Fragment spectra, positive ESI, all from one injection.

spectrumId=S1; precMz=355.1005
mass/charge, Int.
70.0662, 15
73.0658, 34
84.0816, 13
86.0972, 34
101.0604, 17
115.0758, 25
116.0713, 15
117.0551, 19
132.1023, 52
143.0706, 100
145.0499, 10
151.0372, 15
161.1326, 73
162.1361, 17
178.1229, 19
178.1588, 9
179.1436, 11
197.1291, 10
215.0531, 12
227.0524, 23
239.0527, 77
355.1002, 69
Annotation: By mass alone: 132.1023 C6H14NO2+, 117.0551 C5H9O3+, 116.0713 C5H10NO2+, 115.0758 C6H11O2+, 101.0604 C5H9O2+, 86.0972 C5H12N+, 84.0816 C5H10N+. RT 4.4 min.

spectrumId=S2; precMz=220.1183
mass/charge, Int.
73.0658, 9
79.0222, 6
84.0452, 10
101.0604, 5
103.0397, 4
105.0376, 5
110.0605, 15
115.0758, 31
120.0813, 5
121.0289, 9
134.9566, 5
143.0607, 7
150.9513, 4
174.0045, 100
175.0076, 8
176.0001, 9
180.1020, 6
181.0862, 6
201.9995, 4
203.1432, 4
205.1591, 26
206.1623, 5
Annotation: Ion formula probably C9H18NO5+. This scan alone may not settle the call. RT 4.4 min.

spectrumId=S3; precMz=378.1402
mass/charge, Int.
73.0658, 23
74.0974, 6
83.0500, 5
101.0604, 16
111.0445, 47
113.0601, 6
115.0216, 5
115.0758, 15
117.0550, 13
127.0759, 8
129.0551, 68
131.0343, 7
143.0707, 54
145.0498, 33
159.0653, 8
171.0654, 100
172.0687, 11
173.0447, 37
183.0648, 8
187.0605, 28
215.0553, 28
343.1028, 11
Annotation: Tentative formulas, best first: C15H24NO10+ (score 0.62, explains 88%). Assuming C15H24NO10+: main product ions: 343.1028 C15H19O9+, 215.0553 C9H11O6+, 187.0605 C8H11O5+, 173.0447 C7H9O5+, 171.0654 C8H11O4+, 159.0653 C7H11O4+, 145.0498 C6H9O4+, 131.0343 C5H7O4+, 129.0551 C6H9O3+, 127.0759 C7H11O2+, 117.0550 C5H9O3+, 115.0758 C6H11O2+, 113.0601 C6H9O2+, 111.0445 C6H7O2+, 101.0604 C5H9O2+, 83.0500 C5H7O+, 73.0658 C4H9O+. RT 4.4 min.

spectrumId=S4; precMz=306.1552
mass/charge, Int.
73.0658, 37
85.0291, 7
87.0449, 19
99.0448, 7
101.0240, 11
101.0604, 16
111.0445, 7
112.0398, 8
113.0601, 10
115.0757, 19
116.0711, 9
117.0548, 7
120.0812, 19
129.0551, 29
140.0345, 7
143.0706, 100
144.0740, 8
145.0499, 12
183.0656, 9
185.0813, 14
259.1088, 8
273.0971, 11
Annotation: By mass alone: 129.0551 C6H9O3+, 117.0548 C5H9O3+, 116.0711 C5H10NO2+, 115.0757 C6H11O2+, 113.0601 C6H9O2+, 112.0398 C5H6NO2+, 111.0445 C6H7O2+, 101.0604 C5H9O2+, 101.0240 C4H5O3+, 99.0448 C5H7O2+, 87.0449 C4H7O2+, 85.0291 C4H5O2+. RT 4.4 min.

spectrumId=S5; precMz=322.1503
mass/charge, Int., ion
55.0553, 1, 
73.0658, 10, C4H9O+
79.0551, 1, 
86.0972, 1, 
101.0604, 3, 
105.0705, 3, 
115.0757, 35, C6H11O2+
116.0792, 2, 
117.0550, 3, 
125.0604, 1, 
129.0553, 1, 
143.0706, 100, 
144.0739, 8, 
145.0497, 13, C6H9O4+ (loss of C7H15NO4)
147.0651, 2, 
159.0653, 1, 
173.0447, 2, 
183.0654, 2, 
187.0604, 5, C8H11O5+ (loss of C5H13NO3)
215.0551, 2, 
277.0972, 1, 
303.0767, 1, 
Annotation: Ion formula probably C13H24NO8+. Confidence 0.55. RT 4.4 min.

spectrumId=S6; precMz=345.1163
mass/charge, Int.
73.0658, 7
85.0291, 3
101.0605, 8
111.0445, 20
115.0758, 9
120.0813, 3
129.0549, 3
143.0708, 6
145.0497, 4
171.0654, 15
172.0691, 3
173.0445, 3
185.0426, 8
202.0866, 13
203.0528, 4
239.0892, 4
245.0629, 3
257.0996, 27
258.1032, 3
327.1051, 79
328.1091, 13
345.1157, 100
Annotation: Tentative formulas, best first: C13H22NaO9+ (score 0.10, explains 79%). By mass alone: 115.0758 C6H11O2+, 111.0445 C6H7O2+, 101.0605 C5H9O2+, 73.0658 C4H9O+. RT 4.4 min.

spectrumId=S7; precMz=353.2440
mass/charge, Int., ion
73.0658, 23, C4H9O+
84.0816, 16, C5H10N+
86.0973, 15, C5H12N+
101.0605, 12, C5H9O2+
115.0758, 23, C6H11O2+
117.0551, 32, C5H9O3+
132.1024, 62, C6H14NO2+
143.0707, 58, 
145.0498, 13, C6H9O4+
161.1326, 100, C12H17+ (loss of C7H16N2O4)
162.1360, 14, 
171.0443, 11, C11H7O2+ (loss of C8H26N2O2)
175.0606, 10, 
178.1230, 52, C11H16NO+ (loss of C8H17NO3)
178.1591, 15, C12H20N+ (loss of C7H13NO4)
179.1434, 20, C12H19O+ (loss of C7H14N2O3)
217.0509, 14, 
224.1286, 11, C12H18NO3+ (loss of C7H15NO)
239.0528, 32, 
241.1546, 15, C12H21N2O3+ (loss of C7H12O)
307.1656, 27, 
335.2337, 15, C19H31N2O3+ (loss of H2O)
Annotation: C19H33N2O4+; most likely C19H32N2O4 as [M+H]+. No structure assigned. Confidence 0.75. RT 4.4 min.

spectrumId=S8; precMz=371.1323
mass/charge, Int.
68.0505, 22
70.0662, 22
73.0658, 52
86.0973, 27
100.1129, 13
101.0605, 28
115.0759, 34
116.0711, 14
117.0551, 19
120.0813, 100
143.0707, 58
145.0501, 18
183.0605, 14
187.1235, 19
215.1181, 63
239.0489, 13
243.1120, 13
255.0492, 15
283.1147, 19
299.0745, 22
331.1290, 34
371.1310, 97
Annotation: By mass alone: 145.0501 C6H9O4+, 120.0813 C8H10N+, 117.0551 C5H9O3+, 116.0711 C5H10NO2+, 115.0759 C6H11O2+, 101.0605 C5H9O2+, 100.1129 C6H14N+, 86.0973 C5H12N+. RT 4.4 min.

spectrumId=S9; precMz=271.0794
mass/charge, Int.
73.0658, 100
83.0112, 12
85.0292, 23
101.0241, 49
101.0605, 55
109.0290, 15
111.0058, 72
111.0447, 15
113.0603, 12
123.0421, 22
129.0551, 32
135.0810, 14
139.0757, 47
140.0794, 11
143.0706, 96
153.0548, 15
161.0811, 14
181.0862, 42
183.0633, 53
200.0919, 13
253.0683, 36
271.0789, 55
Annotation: By mass alone: 129.0551 C6H9O3+, 113.0603 C6H9O2+, 111.0447 C6H7O2+, 109.0290 C6H5O2+, 101.0605 C5H9O2+, 101.0241 C4H5O3+, 85.0292 C4H5O2+. RT 4.4 min.

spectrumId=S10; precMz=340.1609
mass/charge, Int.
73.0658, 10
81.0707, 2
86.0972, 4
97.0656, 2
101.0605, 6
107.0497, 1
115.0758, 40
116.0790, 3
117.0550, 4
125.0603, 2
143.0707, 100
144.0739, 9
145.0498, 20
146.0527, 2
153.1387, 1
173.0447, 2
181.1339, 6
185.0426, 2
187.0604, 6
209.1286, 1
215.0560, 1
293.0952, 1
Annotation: Tentative formulas, best first: C13H26NO9+ (score 0.14, explains 68%). By mass alone: 115.0758 C6H11O2+, 101.0605 C5H9O2+. RT 4.4 min.

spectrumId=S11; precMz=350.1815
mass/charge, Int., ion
57.0346, 10, C3H5O+
68.0505, 22, 
73.0659, 28, C4H9O+
101.0605, 18, C5H9O2+
111.0447, 17, C6H7O2+
115.0758, 24, C6H11O2+
117.0551, 100, C5H9O3+
120.0813, 68, 
129.0552, 28, C6H9O3+
141.0912, 8, C8H13O2+
143.0707, 44, 
145.0499, 33, C6H9O4+
159.0656, 8, C7H11O4+ (loss of C8H17NO4)
171.0654, 44, C8H11O4+ (loss of C7H17NO4)
173.0812, 9, C8H13O4+ (loss of C7H15NO4)
175.0605, 14, C7H11O5+ (loss of C8H17NO3)
187.0605, 30, C8H11O5+ (loss of C7H17NO3)
187.1235, 15, 
201.1122, 8, C10H17O4+ (loss of C5H11NO4)
215.1181, 28, 
314.0650, 8, 
315.1080, 11, 
Annotation: Ion formula probably C15H28NO8+. This scan alone may not settle the call. Confidence 0.73. RT 4.4 min.

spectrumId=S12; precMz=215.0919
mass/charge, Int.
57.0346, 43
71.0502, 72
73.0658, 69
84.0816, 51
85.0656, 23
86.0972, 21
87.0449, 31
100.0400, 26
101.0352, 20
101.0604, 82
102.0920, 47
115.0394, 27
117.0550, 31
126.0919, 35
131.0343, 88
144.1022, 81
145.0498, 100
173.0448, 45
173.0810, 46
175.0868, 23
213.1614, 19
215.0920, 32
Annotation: Precursor loses C2H2O to 173.0810, C3H6 to 173.0448. By mass alone: 117.0550 C5H9O3+, 115.0394 C5H7O3+, 101.0604 C5H9O2+, 87.0449 C4H7O2+, 85.0656 C5H9O+, 84.0816 C5H10N+. RT 4.4 min.

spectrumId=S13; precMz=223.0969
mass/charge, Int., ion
73.0658, 4, C4H9O+ (loss of C8H6O3)
83.0500, 4, 
107.0860, 4, 
109.0289, 8, C6H5O2+ (loss of C6H10O2)
111.9848, 8, 
115.0758, 30, C6H11O2+ (loss of C6H4O2)
121.0288, 4, 
129.0663, 6, 
134.0275, 6, 
135.0809, 28, C9H11O+ (loss of C3H4O3)
137.0601, 5, C8H9O2+ (loss of C4H6O2)
139.0757, 43, C8H11O2+ (loss of C4H4O2)
140.0790, 4, 
163.0754, 15, C10H11O2+ (loss of C2H4O2)
180.1021, 5, 
181.0862, 100, C10H13O3+ (loss of C2H2O)
182.0899, 12, 
188.0345, 30, 
197.1289, 7, 
200.9726, 5, 
201.0508, 4, 
206.0451, 11, 
Annotation: C12H15O4+; most likely C12H14O4 as [M+H]+. No structure assigned. Confidence 0.74. RT 4.4 min.

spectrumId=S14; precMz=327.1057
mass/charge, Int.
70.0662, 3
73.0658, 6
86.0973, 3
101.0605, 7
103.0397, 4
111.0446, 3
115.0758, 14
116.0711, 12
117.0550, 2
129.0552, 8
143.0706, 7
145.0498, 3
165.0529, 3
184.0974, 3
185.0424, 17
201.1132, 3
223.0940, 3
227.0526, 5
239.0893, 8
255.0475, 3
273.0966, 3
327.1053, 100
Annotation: Precursor loses C6H10O5 to 165.0529. By mass alone: 129.0552 C6H9O3+, 117.0550 C5H9O3+, 116.0711 C5H10NO2+, 115.0758 C6H11O2+, 111.0446 C6H7O2+, 103.0397 C4H7O3+, 101.0605 C5H9O2+, 86.0973 C5H12N+. RT 4.4 min.

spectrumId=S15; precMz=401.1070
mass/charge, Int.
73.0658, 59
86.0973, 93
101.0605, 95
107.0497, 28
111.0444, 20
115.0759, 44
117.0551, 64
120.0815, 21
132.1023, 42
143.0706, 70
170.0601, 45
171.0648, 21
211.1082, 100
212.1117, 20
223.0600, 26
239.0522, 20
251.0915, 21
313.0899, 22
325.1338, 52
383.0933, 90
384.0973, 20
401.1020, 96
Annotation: Tentative formulas, best first: C16H18N4NaO7+ (score 0.15, explains 78%). By mass alone: 132.1023 C6H14NO2+, 120.0815 C8H10N+, 117.0551 C5H9O3+, 115.0759 C6H11O2+, 111.0444 C6H7O2+, 107.0497 C7H7O+, 101.0605 C5H9O2+, 86.0973 C5H12N+. RT 4.4 min.

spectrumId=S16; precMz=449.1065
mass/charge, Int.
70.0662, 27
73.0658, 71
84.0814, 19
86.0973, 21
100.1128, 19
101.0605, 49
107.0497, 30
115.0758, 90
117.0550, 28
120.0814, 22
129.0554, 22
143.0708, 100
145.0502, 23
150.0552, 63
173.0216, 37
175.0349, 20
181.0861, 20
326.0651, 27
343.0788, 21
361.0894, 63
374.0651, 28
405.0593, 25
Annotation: By mass alone: 145.0502 C6H9O4+, 129.0554 C6H9O3+, 120.0814 C8H10N+, 117.0550 C5H9O3+, 115.0758 C6H11O2+, 107.0497 C7H7O+, 101.0605 C5H9O2+, 100.1128 C6H14N+, 86.0973 C5H12N+, 84.0814 C5H10N+. RT 4.5 min.

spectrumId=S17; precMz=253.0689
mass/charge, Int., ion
73.0658, 19, C4H9O+ (loss of C6H5NaO5)
86.0973, 4, 
101.0606, 7, C5H9O2+ (loss of C5H5NaO4)
107.0498, 8, C7H7O+ (loss of C3H7NaO5)
111.0058, 7, C3H4NaO3+ (loss of C7H10O3)
121.0289, 16, C7H5O2+ (loss of C3H9NaO4)
135.0810, 4, 
136.0761, 70, 
137.0797, 7, 
139.0760, 4, C8H11O2+ (loss of C2H3NaO4)
143.0707, 100, 
144.0739, 9, 
145.0858, 5, C7H13O3+ (loss of C3HNaO3)
151.0392, 5, C8H7O3+ (loss of C2H7NaO3)
165.0527, 5, C7H10NaO3+ (loss of C3H4O3)
178.0866, 34, 
179.0904, 4, 
181.0852, 6, 
193.0861, 6, 
210.1128, 7, 
211.1447, 7, 
253.0682, 19, precursor
Annotation: Ion formula probably C10H14NaO6+. Confidence 0.59. RT 4.5 min.

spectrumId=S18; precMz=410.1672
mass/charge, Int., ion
73.0658, 24, C4H9O+
79.0221, 5, 
85.0292, 5, C4H5O2+
86.0972, 5, 
101.0605, 13, C5H9O2+
115.0758, 29, C6H11O2+
117.0551, 15, C5H9O3+
120.0813, 6, 
129.0551, 5, C6H9O3+
143.0706, 100, 
144.0739, 7, 
145.0500, 15, C6H9O4+
145.0860, 9, C7H13O3+
159.0661, 6, C7H11O4+
173.0445, 5, C7H9O5+
187.0606, 14, C8H11O5+
191.0550, 5, C7H11O6+
215.0552, 5, C9H11O6+ (loss of C7H17NO5)
292.0971, 5, 
303.1376, 13, 
349.0837, 8, 
391.0928, 9, 
Annotation: Ion formula probably C16H28NO11+. Confidence 0.65. RT 4.5 min.

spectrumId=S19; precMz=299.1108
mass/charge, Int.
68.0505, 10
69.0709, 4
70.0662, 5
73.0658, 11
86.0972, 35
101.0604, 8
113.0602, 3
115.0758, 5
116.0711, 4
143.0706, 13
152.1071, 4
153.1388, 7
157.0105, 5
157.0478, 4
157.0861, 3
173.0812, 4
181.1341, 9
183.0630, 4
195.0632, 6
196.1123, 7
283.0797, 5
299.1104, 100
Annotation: By mass alone: 116.0711 C5H10NO2+, 115.0758 C6H11O2+, 113.0602 C6H9O2+, 101.0604 C5H9O2+, 86.0972 C5H12N+. RT 4.5 min.

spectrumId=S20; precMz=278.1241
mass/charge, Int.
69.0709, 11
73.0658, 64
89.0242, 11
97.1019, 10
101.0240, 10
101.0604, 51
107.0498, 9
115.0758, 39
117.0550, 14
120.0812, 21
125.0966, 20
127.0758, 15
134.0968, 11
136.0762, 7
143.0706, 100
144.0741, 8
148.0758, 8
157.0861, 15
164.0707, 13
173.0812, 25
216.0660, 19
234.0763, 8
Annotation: By mass alone: 127.0758 C7H11O2+, 117.0550 C5H9O3+, 115.0758 C6H11O2+, 101.0604 C5H9O2+, 101.0240 C4H5O3+, 89.0242 C3H5O3+. RT 4.5 min.

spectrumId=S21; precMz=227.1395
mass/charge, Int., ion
69.0710, 10, C5H9+ (loss of C6H10N2O3)
73.0658, 9, C4H9O+ (loss of C7H10N2O2)
74.0247, 7, C2H4NO2+ (loss of C9H15NO)
86.0609, 52, C4H8NO+ (loss of C7H11NO2)
86.0972, 47, C5H12N+ (loss of C6H7NO3)
101.0241, 5, C4H5O3+ (loss of C7H14N2)
101.0604, 10, C5H9O2+ (loss of C6H10N2O)
113.9640, 5, 
114.0554, 8, C5H8NO2+ (loss of C6H11NO)
114.9831, 20, 
115.0757, 23, C6H11O2+ (loss of C5H8N2O)
116.9724, 7, 
127.0394, 11, C6H7O3+ (loss of C5H12N2)
129.0552, 5, C6H9O3+ (loss of C5H10N2)
130.0867, 16, C6H12NO2+ (loss of C5H7NO)
131.9959, 8, 
132.9936, 9, 
141.0913, 6, C8H13O2+ (loss of C3H6N2O)
169.0860, 5, C9H13O3+ (loss of C2H6N2)
181.1338, 8, C10H17N2O+ (loss of CH2O2)
199.1445, 5, C10H19N2O2+ (loss of CO)
227.1391, 100, precursor
Annotation: Ion formula probably C11H19N2O3+. Confidence 0.84. RT 4.5 min.

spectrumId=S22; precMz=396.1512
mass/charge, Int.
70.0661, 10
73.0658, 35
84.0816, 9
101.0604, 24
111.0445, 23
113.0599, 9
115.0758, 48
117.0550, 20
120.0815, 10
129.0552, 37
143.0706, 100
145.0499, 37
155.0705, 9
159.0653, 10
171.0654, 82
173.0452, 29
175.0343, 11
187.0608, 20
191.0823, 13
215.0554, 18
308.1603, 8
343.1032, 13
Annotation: By mass alone: 173.0452 C7H9O5+, 129.0552 C6H9O3+, 120.0815 C8H10N+, 117.0550 C5H9O3+, 115.0758 C6H11O2+, 113.0599 C6H9O2+, 111.0445 C6H7O2+, 101.0604 C5H9O2+, 84.0816 C5H10N+. RT 4.5 min.

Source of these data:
Source: Fusarium fujikuroi
Instrument: Q Exactive
Material: culture extract
Treatment: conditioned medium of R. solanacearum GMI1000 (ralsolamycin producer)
Medium: high-nitrogen ICI medium (60 mM NH4NO3)
Data set: Fusarium
